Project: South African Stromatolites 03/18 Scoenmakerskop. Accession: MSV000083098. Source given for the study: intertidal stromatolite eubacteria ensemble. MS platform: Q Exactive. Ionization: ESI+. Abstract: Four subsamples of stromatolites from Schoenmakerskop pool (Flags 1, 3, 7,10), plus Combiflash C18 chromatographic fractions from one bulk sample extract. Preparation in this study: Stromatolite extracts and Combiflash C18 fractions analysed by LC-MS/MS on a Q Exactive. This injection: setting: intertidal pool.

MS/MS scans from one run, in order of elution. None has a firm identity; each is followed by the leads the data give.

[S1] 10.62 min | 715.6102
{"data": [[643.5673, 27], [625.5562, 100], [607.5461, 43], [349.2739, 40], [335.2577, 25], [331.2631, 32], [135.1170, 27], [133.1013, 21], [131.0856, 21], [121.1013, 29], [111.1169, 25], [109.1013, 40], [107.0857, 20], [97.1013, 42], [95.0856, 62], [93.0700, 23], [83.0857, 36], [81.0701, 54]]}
Fragments: 625.5562 C42H73O3+, 95.0856 C7H11+. C42H83O8+; most likely C42H82O8 as [M+H]+. No structure assigned.

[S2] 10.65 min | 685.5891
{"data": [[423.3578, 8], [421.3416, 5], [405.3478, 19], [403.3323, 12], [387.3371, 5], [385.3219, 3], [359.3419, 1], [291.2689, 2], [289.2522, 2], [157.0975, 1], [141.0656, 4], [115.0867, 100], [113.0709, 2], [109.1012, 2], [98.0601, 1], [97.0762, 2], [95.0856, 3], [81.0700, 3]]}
Fragments: 423.3578 C25H47N2O3+, 421.3416 C25H45N2O3+, 405.3478 C25H45N2O2+, 403.3323 C25H43N2O2+, 387.3371 C25H43N2O+, 115.0867 C5H11N2O+. Ion formula probably C43H77N2O4+.

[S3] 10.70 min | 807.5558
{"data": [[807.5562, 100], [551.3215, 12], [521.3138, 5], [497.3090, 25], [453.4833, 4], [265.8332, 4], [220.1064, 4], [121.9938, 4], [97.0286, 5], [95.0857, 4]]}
Low-mass fragments fit 97.0286 C5H5O2+, 95.0857 C7H11+.

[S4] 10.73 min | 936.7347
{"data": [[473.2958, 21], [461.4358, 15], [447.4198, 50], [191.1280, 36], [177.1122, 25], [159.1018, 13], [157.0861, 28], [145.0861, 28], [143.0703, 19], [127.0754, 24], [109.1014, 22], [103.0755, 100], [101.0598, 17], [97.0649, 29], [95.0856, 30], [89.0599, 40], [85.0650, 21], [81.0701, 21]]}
Low-mass fragments fit 157.0861 C8H13O3+, 145.0861 C7H13O3+, 127.0754 C7H11O2+, 109.1014 C8H13+, 103.0755 C5H11O2+, 97.0649 C6H9O+, 95.0856 C7H11+, 89.0599 C4H9O2+. Commonly read as 89.0599 (polyethylene glycol unit), though other structures fit.

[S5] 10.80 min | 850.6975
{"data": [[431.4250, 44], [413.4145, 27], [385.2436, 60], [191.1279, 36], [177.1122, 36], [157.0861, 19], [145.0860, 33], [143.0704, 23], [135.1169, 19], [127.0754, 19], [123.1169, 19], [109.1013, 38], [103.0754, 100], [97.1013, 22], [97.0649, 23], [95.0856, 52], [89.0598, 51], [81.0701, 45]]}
Low-mass fragments fit 145.0860 C7H13O3+, 143.0704 C7H11O3+, 109.1013 C8H13+, 103.0754 C5H11O2+, 97.0649 C6H9O+, 95.0856 C7H11+, 89.0598 C4H9O2+, 81.0701 C6H9+. Commonly read as 89.0598 (polyethylene glycol unit), though other structures fit.

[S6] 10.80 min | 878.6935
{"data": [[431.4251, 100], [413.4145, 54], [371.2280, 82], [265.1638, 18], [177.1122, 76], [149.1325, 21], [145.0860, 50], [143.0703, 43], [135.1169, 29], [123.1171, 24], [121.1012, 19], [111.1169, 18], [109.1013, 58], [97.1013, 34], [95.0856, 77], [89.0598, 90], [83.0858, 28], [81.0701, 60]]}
Low-mass fragments fit 145.0860 C7H13O3+, 143.0703 C7H11O3+, 135.1169 C10H15+, 109.1013 C8H13+, 97.1013 C7H13+, 95.0856 C7H11+, 89.0598 C4H9O2+, 81.0701 C6H9+. Commonly read as 89.0598 (polyethylene glycol unit), though other structures fit.

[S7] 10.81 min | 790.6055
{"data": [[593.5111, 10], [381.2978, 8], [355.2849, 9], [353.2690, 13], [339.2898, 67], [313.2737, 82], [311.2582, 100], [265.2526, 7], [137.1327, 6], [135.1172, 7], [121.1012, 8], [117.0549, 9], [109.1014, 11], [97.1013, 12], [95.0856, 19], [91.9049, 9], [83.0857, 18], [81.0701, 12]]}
Low-mass fragments fit 135.1172 C10H15+, 121.1012 C9H13+, 117.0549 C5H9O3+, 109.1014 C8H13+, 97.1013 C7H13+, 95.0856 C7H11+, 83.0857 C6H11+, 81.0701 C6H9+.

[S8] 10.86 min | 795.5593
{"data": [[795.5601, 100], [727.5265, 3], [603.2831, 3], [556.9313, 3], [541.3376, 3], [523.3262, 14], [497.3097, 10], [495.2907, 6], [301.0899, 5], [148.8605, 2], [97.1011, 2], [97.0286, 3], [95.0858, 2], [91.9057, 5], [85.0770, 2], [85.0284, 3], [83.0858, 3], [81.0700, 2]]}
Low-mass fragments fit 97.1011 C7H13+, 97.0286 C5H5O2+, 95.0858 C7H11+, 85.0284 C4H5O2+, 83.0858 C6H11+, 81.0700 C6H9+.

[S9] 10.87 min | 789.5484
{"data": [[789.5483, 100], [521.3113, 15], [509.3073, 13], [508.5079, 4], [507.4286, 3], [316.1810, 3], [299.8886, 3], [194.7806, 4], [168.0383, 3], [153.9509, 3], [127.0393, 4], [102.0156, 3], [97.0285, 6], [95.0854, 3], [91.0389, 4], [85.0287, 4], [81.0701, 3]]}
Low-mass fragments fit 127.0393 C6H7O3+, 97.0285 C5H5O2+, 95.0854 C7H11+, 91.0389 C3H7O3+, 85.0287 C4H5O2+, 81.0701 C6H9+.

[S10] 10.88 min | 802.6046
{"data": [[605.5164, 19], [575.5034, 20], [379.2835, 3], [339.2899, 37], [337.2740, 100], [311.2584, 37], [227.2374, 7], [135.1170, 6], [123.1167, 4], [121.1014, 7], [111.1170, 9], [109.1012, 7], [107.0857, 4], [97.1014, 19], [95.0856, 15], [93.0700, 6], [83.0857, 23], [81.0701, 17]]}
Low-mass fragments fit 121.1014 C9H13+, 111.1170 C8H15+, 109.1012 C8H13+, 97.1014 C7H13+, 95.0856 C7H11+, 93.0700 C7H9+, 83.0857 C6H11+, 81.0701 C6H9+.

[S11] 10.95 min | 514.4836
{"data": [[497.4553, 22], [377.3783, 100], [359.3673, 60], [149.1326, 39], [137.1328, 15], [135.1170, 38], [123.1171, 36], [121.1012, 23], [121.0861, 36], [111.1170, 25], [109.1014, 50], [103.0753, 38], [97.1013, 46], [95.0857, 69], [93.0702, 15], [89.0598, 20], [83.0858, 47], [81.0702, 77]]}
Assigned ions: 109.1014 C8H13+, 95.0857 C7H11+, 81.0702 C6H9+. Ion formula probably C31H64NO4+.

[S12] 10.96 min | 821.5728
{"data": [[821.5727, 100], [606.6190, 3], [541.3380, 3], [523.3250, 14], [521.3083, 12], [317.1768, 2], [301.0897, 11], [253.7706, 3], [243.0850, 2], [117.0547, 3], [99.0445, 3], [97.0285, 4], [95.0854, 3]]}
Low-mass fragments fit 117.0547 C5H9O3+, 99.0445 C5H7O2+, 97.0285 C5H5O2+, 95.0854 C7H11+.

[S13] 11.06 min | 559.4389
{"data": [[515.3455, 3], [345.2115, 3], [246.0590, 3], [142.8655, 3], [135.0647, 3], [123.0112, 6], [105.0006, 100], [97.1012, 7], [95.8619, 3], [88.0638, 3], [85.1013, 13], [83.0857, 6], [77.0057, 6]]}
Low-mass fragments fit 97.1012 C7H13+, 85.1013 C6H13+, 83.0857 C6H11+.

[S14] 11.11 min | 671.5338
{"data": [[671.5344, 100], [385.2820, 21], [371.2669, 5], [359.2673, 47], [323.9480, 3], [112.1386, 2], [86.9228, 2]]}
Ion formula probably C39H72N2NaO5+. This scan alone may not settle the call.

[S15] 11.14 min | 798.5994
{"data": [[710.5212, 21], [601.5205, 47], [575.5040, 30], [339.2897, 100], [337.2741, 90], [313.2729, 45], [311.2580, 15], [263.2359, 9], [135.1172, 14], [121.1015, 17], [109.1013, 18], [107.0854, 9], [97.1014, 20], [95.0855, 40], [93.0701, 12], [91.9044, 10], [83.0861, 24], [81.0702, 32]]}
Low-mass fragments fit 135.1172 C10H15+, 121.1015 C9H13+, 109.1013 C8H13+, 97.1014 C7H13+, 95.0855 C7H11+, 93.0701 C7H9+, 83.0861 C6H11+, 81.0702 C6H9+.

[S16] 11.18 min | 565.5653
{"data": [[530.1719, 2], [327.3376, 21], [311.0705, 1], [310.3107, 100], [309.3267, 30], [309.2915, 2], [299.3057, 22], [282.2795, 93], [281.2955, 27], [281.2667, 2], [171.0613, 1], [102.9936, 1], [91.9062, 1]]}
Main product ions: 310.3107 C20H40NO+, 309.3267 C20H41N2+, 282.2795 C18H36NO+. [M+H]+ of C36H72N2O2; probably N-[2-(hexadecanoylamino)ethyl]octadecanamide, CCCCCCCCCCCCCCCCCC(=O)NCCNC(=O)CCCCCCCCCCCCCCC or a near isomer. Class: Fatty Acyls.
Candidates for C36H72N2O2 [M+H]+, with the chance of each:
- 73% N-[2-(hexadecanoylamino)ethyl]octadecanamide, CCCCCCCCCCCCCCCCCC(=O)NCCNC(=O)CCCCCCCCCCCCCCC
- 27% other

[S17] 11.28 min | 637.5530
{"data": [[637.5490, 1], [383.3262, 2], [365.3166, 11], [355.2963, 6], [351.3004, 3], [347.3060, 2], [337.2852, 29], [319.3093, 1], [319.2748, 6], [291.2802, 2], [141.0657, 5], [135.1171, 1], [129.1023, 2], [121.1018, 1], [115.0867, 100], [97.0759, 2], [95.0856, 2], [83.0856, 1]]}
Main product ions: 365.3166 C22H41N2O2+, 337.2852 C20H37N2O2+, 115.0867 C5H11N2O+. [M+H]+ of C38H72N2O5; a weak lead is CCCCCCCCC=CCCCCCCCCCC(=O)OC(CCCCCC)CCCCCC(=O)NC(CCCN)C(=O)O or something close to it. Class: Carboxylic acids and derivatives.

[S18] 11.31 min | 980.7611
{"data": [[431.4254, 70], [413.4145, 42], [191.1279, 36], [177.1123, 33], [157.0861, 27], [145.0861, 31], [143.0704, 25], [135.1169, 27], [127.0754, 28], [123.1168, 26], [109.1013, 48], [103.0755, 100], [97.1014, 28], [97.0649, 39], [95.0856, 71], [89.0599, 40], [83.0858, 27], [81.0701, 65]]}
Low-mass fragments fit 145.0861 C7H13O3+, 127.0754 C7H11O2+, 109.1013 C8H13+, 103.0755 C5H11O2+, 97.0649 C6H9O+, 95.0856 C7H11+, 89.0599 C4H9O2+, 81.0701 C6H9+. Commonly read as 89.0599 (polyethylene glycol unit), though other structures fit.

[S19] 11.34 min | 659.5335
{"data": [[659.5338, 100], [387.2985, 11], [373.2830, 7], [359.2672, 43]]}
C38H72N2NaO5+; most likely C38H72N2O5 as [M+Na]+. No structure assigned. Class: Carboxylic acids and derivatives. This ion alone may not settle the call.

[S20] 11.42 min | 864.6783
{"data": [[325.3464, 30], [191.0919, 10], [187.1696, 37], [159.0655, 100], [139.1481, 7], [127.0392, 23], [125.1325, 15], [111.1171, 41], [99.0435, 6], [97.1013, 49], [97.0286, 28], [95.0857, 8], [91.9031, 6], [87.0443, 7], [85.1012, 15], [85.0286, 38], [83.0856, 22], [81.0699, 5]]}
Low-mass fragments fit 159.0655 C7H11O4+, 127.0392 C6H7O3+, 111.1171 C8H15+, 97.1013 C7H13+, 97.0286 C5H5O2+, 85.1012 C6H13+, 85.0286 C4H5O2+, 83.0856 C6H11+.

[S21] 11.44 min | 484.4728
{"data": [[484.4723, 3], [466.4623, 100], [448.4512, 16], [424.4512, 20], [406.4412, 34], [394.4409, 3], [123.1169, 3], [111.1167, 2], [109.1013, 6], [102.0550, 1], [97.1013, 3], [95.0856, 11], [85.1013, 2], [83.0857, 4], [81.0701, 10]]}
Mass differences fit H2O to 466.4623, 2 H2O to 448.4512, C2H4O2 to 424.4512. A weak lead: Cer 30:0;O2, C30H61NO3, [M+H]+.

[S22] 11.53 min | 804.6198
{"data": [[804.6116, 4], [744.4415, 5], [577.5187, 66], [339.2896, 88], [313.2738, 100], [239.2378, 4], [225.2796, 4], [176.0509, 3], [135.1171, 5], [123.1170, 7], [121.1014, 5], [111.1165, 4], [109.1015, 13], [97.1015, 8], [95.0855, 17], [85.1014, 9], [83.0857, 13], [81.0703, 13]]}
Low-mass fragments fit 135.1171 C10H15+, 123.1170 C9H15+, 109.1015 C8H13+, 97.1015 C7H13+, 95.0855 C7H11+, 85.1014 C6H13+, 83.0857 C6H11+, 81.0703 C6H9+.

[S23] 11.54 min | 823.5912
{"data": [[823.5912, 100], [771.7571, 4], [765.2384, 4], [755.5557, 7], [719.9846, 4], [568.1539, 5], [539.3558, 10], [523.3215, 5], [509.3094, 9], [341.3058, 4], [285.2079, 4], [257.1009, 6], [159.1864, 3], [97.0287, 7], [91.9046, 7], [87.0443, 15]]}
Low-mass fragments fit 97.0287 C5H5O2+, 87.0443 C4H7O2+.

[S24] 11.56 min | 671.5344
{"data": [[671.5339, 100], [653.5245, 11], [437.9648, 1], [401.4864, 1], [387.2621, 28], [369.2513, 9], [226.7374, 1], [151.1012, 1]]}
Mass differences fit H2O to 653.5245. Formula candidates: C34H76N2O8P+ (score 0.41, explains 76%); C39H72N2NaO5+ (score 0.14, explains 76%).

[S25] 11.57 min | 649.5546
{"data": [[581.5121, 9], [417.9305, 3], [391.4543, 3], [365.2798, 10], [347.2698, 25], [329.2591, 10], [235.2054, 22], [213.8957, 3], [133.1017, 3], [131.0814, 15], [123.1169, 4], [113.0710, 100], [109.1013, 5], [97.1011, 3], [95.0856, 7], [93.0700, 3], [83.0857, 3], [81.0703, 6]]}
Low-mass fragments fit 131.0814 C5H11N2O2+, 113.0710 C5H9N2O+, 95.0856 C7H11+, 81.0703 C6H9+.
